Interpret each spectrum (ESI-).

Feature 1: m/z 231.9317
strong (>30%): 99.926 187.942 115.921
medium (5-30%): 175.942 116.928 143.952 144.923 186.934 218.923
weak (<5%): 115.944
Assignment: Reads as inorganic or metal-containing ion. tR 10.8 min. Collision energy 57.

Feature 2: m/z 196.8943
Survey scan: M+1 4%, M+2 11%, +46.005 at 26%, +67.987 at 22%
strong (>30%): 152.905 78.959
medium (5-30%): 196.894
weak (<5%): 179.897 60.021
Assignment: Reads as inorganic or metal-containing ion. A better scan would help confirm this. tR 10.8 min. Collision energy 57.

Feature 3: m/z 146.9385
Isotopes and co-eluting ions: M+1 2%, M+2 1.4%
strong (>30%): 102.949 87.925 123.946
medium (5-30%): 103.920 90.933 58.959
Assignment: Reads as inorganic or metal-containing ion. tR 10.8 min. Collision energy 57.

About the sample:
Organism: Homo sapiens; Rickettsia parkeri
Instrument: Thermo Q Exactive HF hybrid Orbitrap
Study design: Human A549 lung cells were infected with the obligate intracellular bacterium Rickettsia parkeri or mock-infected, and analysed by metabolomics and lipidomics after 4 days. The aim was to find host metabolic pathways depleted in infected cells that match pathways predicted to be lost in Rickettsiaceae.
Treatment: Rickettsia parkeri infection
Material: A549 cells
Strain: A549
Time: 4 days
Sample: genotype: Rickettsia parkeri & human
Project: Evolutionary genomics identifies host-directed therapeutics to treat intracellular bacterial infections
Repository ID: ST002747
